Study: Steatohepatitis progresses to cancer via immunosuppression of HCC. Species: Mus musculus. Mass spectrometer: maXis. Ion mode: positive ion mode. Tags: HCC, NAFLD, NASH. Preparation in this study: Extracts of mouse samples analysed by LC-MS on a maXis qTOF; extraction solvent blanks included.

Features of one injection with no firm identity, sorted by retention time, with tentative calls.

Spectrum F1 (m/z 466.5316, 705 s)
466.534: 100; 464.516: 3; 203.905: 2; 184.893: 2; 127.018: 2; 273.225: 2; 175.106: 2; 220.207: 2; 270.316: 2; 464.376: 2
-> Ion formula probably C32H68N+.

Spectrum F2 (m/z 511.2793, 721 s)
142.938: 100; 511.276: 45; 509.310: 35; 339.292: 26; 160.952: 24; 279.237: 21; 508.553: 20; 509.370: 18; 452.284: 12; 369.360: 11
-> Ion formula probably C27H44O7P+. The call may need more than this one scan. Some main peaks are unassigned, so the spectrum may be mixed.

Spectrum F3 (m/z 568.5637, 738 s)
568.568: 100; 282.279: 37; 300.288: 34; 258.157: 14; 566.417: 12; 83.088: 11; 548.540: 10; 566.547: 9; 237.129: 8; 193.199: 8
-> Ion formula probably C36H74NO3+.

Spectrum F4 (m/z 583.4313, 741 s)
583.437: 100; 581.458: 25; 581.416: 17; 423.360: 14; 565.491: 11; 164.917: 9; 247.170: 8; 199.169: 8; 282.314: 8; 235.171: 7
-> No confident formula. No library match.

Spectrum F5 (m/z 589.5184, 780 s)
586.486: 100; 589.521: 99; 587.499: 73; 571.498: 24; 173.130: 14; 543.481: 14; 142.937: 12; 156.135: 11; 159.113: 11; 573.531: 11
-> Ion formula probably C38H69O4+. A better scan would help confirm this.

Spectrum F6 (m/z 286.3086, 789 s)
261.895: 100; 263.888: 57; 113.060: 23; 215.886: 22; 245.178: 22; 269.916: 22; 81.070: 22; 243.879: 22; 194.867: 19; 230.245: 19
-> Neutral losses: C4H8 to 230.245. By mass alone: 81.070 C6H9+. No confident formula. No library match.

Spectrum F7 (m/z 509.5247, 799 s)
83.086: 100 [C6H11+]; 142.938: 89; 509.524: 67 [C34H69O2+ (precursor)]; 85.102: 51 [C6H13+]; 97.101: 50 [C7H13+]; 81.071: 36 [C6H9+]; 109.102: 35 [C8H13+]; 153.164: 34 [C11H21+]; 165.162: 31 [C12H21+]; 125.133: 30 [C9H17+]
-> Ion formula probably C34H69O2+. A better scan would help confirm this. Confidence 0.74.

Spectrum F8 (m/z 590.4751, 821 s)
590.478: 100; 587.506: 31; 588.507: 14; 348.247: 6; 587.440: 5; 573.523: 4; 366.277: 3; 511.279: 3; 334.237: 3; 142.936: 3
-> Ion formula probably C36H64NO5+. A better scan would help confirm this.

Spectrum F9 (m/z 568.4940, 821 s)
326.266: 100 [C19H36NO3+]; 300.288: 54 [C18H38NO2+]; 568.498: 49; 282.280: 44 [C18H36NO+]; 344.279: 43 [C19H38NO4+]; 327.274: 37; 565.573: 24; 311.314: 19; 251.232: 18; 565.418: 17
-> C34H66NO5+; most likely C34H65NO5 as [M+H]+. No structure assigned. Likely class: Carboxylic acids and derivatives. A better scan would help confirm this. Confidence 0.92.
Structure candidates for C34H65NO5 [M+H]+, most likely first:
- CC(C)CCCCCCCCCCCC(=O)OC(CCCCCCCCCCCC(C)C)CC(=O)NCC(=O)O: 30%
- CCCCCCCCCCCCCCC(CC(=O)NCC(=O)O)OC(=O)CCCCCCCCCCCC(C)C: 3%
- 2-(9-undecanoyloxyhenicosanoylamino)acetic acid, CCCCCCCCCCCCC(CCCCCCCC(=O)NCC(=O)O)OC(=O)CCCCCCCCCC: 3%
- other: 64%

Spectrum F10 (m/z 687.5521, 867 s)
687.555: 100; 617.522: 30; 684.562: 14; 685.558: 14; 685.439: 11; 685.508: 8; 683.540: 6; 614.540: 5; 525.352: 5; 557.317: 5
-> No confident formula. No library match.

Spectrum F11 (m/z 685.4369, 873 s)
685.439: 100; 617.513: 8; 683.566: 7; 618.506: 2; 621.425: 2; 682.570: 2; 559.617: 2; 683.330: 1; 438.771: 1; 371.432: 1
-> Ion formula probably C42H63NaO4P+. Another ion of the same compound would help confirm this.

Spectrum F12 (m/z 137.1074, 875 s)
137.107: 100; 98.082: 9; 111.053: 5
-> C8H13N2+; most likely C8H12N2 as [M+H]+. No structure assigned. A better scan would help confirm this. Confidence 0.86.
Structure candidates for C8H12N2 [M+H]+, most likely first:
- 2-ethyl-3,5-dimethylpyrazine, CCc1ncc(C)nc1C: 30%
- other: 70%

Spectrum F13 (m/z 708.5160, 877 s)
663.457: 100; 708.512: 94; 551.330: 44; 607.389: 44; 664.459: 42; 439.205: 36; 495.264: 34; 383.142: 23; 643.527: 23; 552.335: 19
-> Neutral losses: C2H7N to 663.457. Ranked ion formulas (unconfirmed): C37H75NO9P+ 0.20. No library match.

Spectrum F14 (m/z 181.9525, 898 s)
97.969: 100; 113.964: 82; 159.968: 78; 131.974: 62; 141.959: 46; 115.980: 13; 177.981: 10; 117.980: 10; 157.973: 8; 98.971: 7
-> Likely inorganic or metal-containing ion. Confidence 0.80.

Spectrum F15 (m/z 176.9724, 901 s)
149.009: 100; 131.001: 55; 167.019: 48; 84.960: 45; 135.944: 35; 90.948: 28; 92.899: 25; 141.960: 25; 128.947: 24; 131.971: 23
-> Ion formula probably CH7O6P2+. A better scan would help confirm this. Some main peaks are unassigned, so the spectrum may be mixed.
